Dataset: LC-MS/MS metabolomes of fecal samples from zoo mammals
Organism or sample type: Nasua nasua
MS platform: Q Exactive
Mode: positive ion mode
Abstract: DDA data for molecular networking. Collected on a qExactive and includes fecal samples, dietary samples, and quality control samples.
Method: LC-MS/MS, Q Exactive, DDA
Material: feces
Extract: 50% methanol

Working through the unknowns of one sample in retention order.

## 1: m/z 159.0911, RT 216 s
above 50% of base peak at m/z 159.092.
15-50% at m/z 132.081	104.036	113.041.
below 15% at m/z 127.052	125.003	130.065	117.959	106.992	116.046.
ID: Tentative composition C10H11N2+.

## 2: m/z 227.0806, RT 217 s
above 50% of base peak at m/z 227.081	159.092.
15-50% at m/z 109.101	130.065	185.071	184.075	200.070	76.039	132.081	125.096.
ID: Precursor loses HCN to 200.070, C2H2O to 185.071, HNCO to 184.075. Small ions: 159.092 C10H11N2+, 132.081 C9H10N+, 130.065 C9H8N+, 76.039 C2H6NO2+. Commonly read as 159.092 (tryptophan immonium), 130.065 (indole methylene), though other structures fit.

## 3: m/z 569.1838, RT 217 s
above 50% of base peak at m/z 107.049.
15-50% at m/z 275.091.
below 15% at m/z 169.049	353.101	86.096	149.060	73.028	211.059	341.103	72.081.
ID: Small ions: 169.049 C8H9O4+, 107.049 C7H7O+, 86.096 C5H12N+, 73.028 C3H5O2+.

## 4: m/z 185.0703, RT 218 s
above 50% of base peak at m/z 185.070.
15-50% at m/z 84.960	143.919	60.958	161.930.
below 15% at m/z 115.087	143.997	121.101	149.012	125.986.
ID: Tentative composition C11H9N2O+. May be an in-source fragment. Much of the strong signal is not assigned to this ion.

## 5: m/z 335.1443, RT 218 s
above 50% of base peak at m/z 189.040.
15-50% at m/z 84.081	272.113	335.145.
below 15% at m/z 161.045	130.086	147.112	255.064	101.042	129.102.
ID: [M+H]+ of C14H26N2O3S2, probably Lipoyllysine, NC(CCCCNC(=O)CCCCC1CCSS1)C(=O)O. Class: Dithiolanes.
Assigned peaks: 84.081 = C5H10N+; 130.086 = C6H12NO2+ (*CCCCC(N)C(=O)O); 147.112 = C6H15N2O2+ (*NCCCCC(N)C(=O)O); 161.045 = C7H13S2+ (*CCCCC1CCSS1); 189.040 = C8H13OS2+ (*C(=O)CCCCC1CCSS1); 272.113 = C13H22NOS2+; 335.145 = C14H27N2O3S2+ precursor
Ranked candidates for C14H26N2O3S2 [M+H]+: Lipoyllysine, NC(CCCCNC(=O)CCCCC1CCSS1)C(=O)O, p=0.72; 6-amino-2-[5-(dithiolan-3-yl)pentanoylamino]hexanoic acid, NCCCCC(NC(=O)CCCCC1CCSS1)C(=O)O, p=0.04; not listed, p=0.24

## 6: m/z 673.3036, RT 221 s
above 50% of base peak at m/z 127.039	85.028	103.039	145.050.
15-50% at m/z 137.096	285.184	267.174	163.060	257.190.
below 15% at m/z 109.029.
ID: Small ions: 163.060 C6H11O5+, 145.050 C6H9O4+, 137.096 C9H13O+, 127.039 C6H7O3+, 109.029 C6H5O2+, 103.039 C4H7O3+, 85.028 C4H5O2+. Commonly read as 163.060 (hexose oxonium), though other structures fit.

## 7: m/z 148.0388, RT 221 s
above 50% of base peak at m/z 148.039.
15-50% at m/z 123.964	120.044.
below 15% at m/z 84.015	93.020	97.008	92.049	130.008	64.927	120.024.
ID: C8H6NO2+; most likely C8H5NO2 as [M+H]+. No structure assigned.

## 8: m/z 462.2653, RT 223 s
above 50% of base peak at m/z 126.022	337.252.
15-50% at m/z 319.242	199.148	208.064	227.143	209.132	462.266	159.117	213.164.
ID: Tentative composition C26H40NO4S+.
Assigned peaks: 126.022 = C2H8NO3S+; 159.117 = C12H15+; 199.148 = C15H19+; 208.064 = C7H14NO4S+; 209.132 = C16H17+; 213.164 = C16H21+; 227.143 = C16H19O+; 319.242 = C24H31+; 337.252 = C24H33O+; 462.266 = C26H40NO4S+ precursor

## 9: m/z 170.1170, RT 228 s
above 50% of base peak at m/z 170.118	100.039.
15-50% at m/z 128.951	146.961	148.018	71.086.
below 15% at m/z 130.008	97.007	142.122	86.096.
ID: Ion formula C9H16NO2+; adduct and structure open.

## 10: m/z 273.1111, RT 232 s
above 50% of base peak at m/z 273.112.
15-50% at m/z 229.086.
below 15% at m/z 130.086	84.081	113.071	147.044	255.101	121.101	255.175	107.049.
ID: Small ions: 130.086 C6H12NO2+, 121.101 C9H13+, 113.071 C5H9N2O+, 107.049 C7H7O+, 84.081 C5H10N+.

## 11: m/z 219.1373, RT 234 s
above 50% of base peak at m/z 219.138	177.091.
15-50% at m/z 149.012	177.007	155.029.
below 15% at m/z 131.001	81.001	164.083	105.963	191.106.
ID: Tentative composition C14H19O2+.

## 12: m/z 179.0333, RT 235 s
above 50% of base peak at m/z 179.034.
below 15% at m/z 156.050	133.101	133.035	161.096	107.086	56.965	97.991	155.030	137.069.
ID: Tentative composition C9H7O4+. This spectrum alone may not be enough to confirm it.

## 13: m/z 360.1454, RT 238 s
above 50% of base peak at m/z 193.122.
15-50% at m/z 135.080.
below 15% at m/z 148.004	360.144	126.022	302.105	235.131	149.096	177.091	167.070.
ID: Tentative composition C16H26NO6S+. Another ion of the same compound would help confirm this.
Assigned peaks: 126.022 = C2H8NO3S+; 135.080 = C9H11O+; 149.096 = C10H13O+; 193.122 = C12H17O2+; 302.105 = C13H20NO5S+; 360.144 = C16H26NO6S+ precursor

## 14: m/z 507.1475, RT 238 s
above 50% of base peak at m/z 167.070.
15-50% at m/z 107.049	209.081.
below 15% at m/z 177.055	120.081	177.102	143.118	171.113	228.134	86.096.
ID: Tentative composition C24H27O12+.
Assigned peaks: 107.049 = C7H7O+; 167.070 = C9H11O3+; 177.055 = C10H9O3+; 209.081 = C11H13O4+

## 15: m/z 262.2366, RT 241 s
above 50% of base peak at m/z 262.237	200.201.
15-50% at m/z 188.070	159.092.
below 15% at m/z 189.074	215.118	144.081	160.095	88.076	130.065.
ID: [M+H]+ of C14H31NO3, probably 2-[2-(2-hydroxyethoxy)ethyl-octylamino]ethanol, CCCCCCCCN(CCO)CCOCCO.

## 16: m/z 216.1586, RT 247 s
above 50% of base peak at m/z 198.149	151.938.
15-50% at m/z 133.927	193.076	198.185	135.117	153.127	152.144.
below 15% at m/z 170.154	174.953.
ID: C11H22NO3+; most likely C11H21NO3 as [M+H]+. No structure assigned.

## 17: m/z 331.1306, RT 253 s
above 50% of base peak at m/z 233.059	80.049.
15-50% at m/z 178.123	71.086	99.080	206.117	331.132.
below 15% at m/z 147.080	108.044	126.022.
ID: Candidate ion formulas, none certain: C14H23N2O5S+, score 0.78. Top candidate: [M+H]+ of C14H22N2O5S. Under C14H23N2O5S+: fragment formulas: 233.059 C8H13N2O4S+, 206.117 C12H16NO2+, 178.123 C11H16NO+, 147.080 C10H11O+, 126.022 C2H8NO3S+, 108.044 C6H6NO+, 99.080 C6H11O+, 80.049 C5H6N+, 71.086 C5H11+.

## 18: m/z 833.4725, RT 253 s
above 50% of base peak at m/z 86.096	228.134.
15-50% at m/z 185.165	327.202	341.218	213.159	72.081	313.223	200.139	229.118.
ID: Small ions: 86.096 C5H12N+, 72.081 C4H10N+. Commonly read as 86.096 (leucine or isoleucine immonium), though other structures fit.

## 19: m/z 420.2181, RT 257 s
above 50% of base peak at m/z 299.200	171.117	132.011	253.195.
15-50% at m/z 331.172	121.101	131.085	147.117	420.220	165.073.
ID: Tentative composition C23H34NO4S+.
Assigned peaks: 121.101 = C9H13+; 131.085 = C10H11+; 132.011 = C4H6NO2S+; 147.117 = C11H15+; 165.073 = C10H13S+; 171.117 = C13H15+; 253.195 = C19H25+; 299.200 = C20H27O2+; 331.172 = C20H27O2S+; 420.220 = C23H34NO4S+ precursor

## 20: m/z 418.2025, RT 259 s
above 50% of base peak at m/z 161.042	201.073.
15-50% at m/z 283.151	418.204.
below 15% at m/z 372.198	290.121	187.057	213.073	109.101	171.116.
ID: Tentative composition C23H32NO4S+.
Assigned peaks: 109.101 = C8H13+; 161.042 = C10H9S+; 171.116 = C13H15+; 187.057 = C12H11S+; 201.073 = C13H13S+; 213.073 = C14H13S+; 283.151 = C19H23S+; 290.121 = C16H20NO2S+; 372.198 = C22H30NO2S+; 418.204 = C23H32NO4S+ precursor

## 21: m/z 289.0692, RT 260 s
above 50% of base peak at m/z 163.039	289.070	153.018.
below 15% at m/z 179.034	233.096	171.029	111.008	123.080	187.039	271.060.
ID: Likely Eriodictyol, O=C1CC(c2ccc(O)c(O)c2)Oc2cc(O)cc(O)c21 or a close isomer (C15H12O6, [M+H]+). Class: Linear 1,3-diarylpropanoids.
Assigned peaks: 111.008 = C5H3O3+; 153.018 = C7H5O4+; 163.039 = C9H7O3+; 171.029 = C7H7O5+; 179.034 = C9H7O4+; 187.039 = C11H7O3+; 271.060 = C15H11O5+; 289.070 = C15H13O6+ precursor
Ranked candidates for C15H12O6 [M+H]+: Eriodictyol, O=C1CC(c2ccc(O)c(O)c2)Oc2cc(O)cc(O)c21, p=0.40; 2',3,4,4',6'-pentahydroxychalcone, O=C(C=Cc1ccc(O)c(O)c1)c1c(O)cc(O)cc1O, p=0.22; not listed, p=0.38

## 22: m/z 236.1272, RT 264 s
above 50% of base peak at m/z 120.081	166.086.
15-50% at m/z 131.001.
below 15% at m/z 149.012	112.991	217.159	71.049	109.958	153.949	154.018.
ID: Tentative composition C13H18NO3+. This scan alone may not settle the call.
Assigned peaks: 71.049 = C4H7O+; 120.081 = C8H10N+; 166.086 = C9H12NO2+

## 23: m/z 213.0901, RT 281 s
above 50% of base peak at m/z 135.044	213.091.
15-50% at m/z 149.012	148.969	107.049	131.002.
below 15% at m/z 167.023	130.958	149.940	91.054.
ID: C14H13O2+; most likely C14H12O2 as [M+H]+. No structure assigned.
Assigned peaks: 91.054 = C7H7+; 107.049 = C7H7O+; 135.044 = C8H7O2+; 213.091 = C14H13O2+ precursor

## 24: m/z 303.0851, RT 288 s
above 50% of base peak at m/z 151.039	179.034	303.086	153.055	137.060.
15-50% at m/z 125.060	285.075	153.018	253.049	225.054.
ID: Tentatively secundiflorol H, COc1ccc(C2COc3cc(O)cc(O)c3C2=O)cc1O or a related isomer (C16H14O6, [M+H]+).
Assigned peaks: 125.060 = C7H9O2+; 137.060 = C8H9O2+; 151.039 = C8H7O3+; 153.018 = C7H5O4+; 153.055 = C8H9O3+; 179.034 = C9H7O4+; 225.054 = C14H9O3+; 253.049 = C15H9O4+; 285.075 = C16H13O5+; 303.086 = C16H15O6+ precursor

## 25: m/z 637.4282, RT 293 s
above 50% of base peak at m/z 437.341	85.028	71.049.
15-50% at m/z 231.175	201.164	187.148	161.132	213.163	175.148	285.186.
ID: C36H61O9+; most likely C36H60O9 as [M+H]+. No structure assigned.
Assigned peaks: 71.049 = C4H7O+; 85.028 = C4H5O2+; 161.132 = C12H17+; 175.148 = C13H19+; 187.148 = C14H19+; 201.164 = C15H21+; 213.163 = C16H21+; 231.175 = C16H23O+

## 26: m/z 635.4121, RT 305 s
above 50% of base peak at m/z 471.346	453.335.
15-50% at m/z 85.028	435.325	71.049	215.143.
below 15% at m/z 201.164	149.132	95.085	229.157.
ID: Tentative composition C36H59O9+.
Assigned peaks: 71.049 = C4H7O+; 85.028 = C4H5O2+; 95.085 = C7H11+; 149.132 = C11H17+; 201.164 = C15H21+; 215.143 = C15H19O+; 453.335 = C30H45O3+; 471.346 = C30H47O4+

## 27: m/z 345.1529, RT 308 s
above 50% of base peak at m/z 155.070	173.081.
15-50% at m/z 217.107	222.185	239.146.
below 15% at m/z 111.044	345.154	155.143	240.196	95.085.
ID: Tentative composition C16H25O8+.
Assigned peaks: 95.085 = C7H11+; 111.044 = C6H7O2+; 155.070 = C8H11O3+; 155.143 = C10H19O+; 173.081 = C8H13O4+; 217.107 = C10H17O5+; 345.154 = C16H25O8+ precursor

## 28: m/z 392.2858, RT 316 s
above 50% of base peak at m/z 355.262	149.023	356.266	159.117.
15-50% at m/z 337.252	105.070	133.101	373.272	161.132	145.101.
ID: Likely 12-Ketolithocholic acid, CC(CCC(=O)O)C1CCC2C3CCC4CC(O)CCC4(C)C3CC(=O)C12C or a close isomer (C24H38O4, [M+H]+). Class: Steroids and steroid derivatives. The selected precursor is its M+1 isotope peak.

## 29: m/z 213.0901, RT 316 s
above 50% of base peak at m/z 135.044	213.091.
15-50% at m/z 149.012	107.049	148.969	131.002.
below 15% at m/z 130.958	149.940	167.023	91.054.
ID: C14H13O2+; most likely C14H12O2 as [M+H]+. No structure assigned.
Assigned peaks: 91.054 = C7H7+; 107.049 = C7H7O+; 135.044 = C8H7O2+; 213.091 = C14H13O2+ precursor

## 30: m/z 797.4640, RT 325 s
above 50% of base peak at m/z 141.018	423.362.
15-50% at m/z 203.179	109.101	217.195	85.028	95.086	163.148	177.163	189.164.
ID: Tentatively Soyasaponin III, CC1(C)CC(O)C2(C)CCC3(C)C(=CCC4C5(C)CCC(OC6OC(C(=O)O)C(O)C(O)C6OC6OC(CO)C(O)C(O)C6O)C(C)(CO)C5CCC43C)C2C1 or a related isomer (C42H68O14, [M+H]+).
Assigned peaks: 85.028 = C4H5O2+; 95.086 = C7H11+; 109.101 = C8H13+; 141.018 = C6H5O4+; 163.148 = C12H19+; 177.163 = C13H21+; 189.164 = C14H21+; 203.179 = C15H23+; 217.195 = C16H25+; 423.362 = C30H47O+
Ranked candidates for C42H68O14 [M+H]+: Soyasaponin III, CC1(C)CC(O)C2(C)CCC3(C)C(=CCC4C5(C)CCC(OC6OC(C(=O)O)C(O)C(O)C6OC6OC(CO)C(O)C(O)C6O)C(C)(CO)C5CCC43C)C2C1, p=0.29; not listed, p=0.71

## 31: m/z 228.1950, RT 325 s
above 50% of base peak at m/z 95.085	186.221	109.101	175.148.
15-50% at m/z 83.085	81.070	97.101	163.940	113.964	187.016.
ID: Small ions: 109.101 C8H13+, 97.101 C7H13+, 95.085 C7H11+, 83.085 C6H11+, 81.070 C6H9+.

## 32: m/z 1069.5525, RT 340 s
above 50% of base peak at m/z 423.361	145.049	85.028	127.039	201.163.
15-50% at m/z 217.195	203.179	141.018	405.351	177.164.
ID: Likely Soyasaponin bg, CC1=C(O)C(=O)CC(OC2CC(C)(C)CC3C4=CCC5C6(C)CCC(OC7OC(C(=O)O)C(O)C(O)C7OC7OC(CO)C(O)C(O)C7OC7OC(C)C(O)C(O)C7O)C(C)(CO)C6CCC5(C)C4(C)CCC23C)O1 or a close isomer (C54H84O21, [M+H]+).
Assigned peaks: 85.028 = C4H5O2+; 127.039 = C6H7O3+; 141.018 = C6H5O4+; 145.049 = C6H9O4+; 177.164 = C13H21+; 201.163 = C15H21+; 203.179 = C15H23+; 217.195 = C16H25+; 405.351 = C30H45+; 423.361 = C30H47O+
Ranked candidates: Soyasaponin bg, CC1=C(O)C(=O)CC(OC2CC(C)(C)CC3C4=CCC5C6(C)CCC(OC7OC(C(=O)O)C(O)C(O)C7OC7OC(CO)C(O)C(O)C7OC7OC(C)C(O)C(O)C7O)C(C)(CO)C6CCC5(C)C4(C)CCC23C)O1 as [M+H]+, p=0.21; Primulic acid, CC1OC(OC2C(OC3CCC4(C)C(CCC5(C)C4CC=C4C6CC(C)(C)CCC6(CO)C(O)CC45C)C3(C)C)OC(C(=O)O)C(OC3OC(COC4OC(CO)C(O)C(O)C4O)C(O)C(O)C3O)C2O)C(O)C(O)C1O as [M+H-2H2O]+, p=0.03; not listed, p=0.76

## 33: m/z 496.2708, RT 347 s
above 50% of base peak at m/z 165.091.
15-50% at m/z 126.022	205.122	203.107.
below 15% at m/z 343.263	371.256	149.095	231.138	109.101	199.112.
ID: Tentative composition C26H42NO6S+.
Assigned peaks: 126.022 = C2H8NO3S+; 149.095 = C10H13O+; 165.091 = C10H13O2+; 203.107 = C13H15O2+; 205.122 = C13H17O2+; 231.138 = C15H19O2+; 343.263 = C23H35O2+
Ranked candidates for C26H41NO6S [M+H]+: CC(=CCCC1(C)CCc2c(C)c(O)c(C)c(C)c2O1)CCCC(C)C(=O)NCCS(=O)(=O)O (in silico), p=0.11; not listed, p=0.89

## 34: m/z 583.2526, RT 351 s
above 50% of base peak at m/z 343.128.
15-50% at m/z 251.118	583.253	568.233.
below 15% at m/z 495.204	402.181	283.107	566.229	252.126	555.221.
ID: Tentative composition C33H35N4O6+.
Assigned peaks: 251.118 = C16H15N2O+; 283.107 = C16H15N2O3+; 343.128 = C18H19N2O5+; 402.181 = C24H24N3O3+; 566.229 = C33H32N3O6+; 583.253 = C33H35N4O6+ precursor
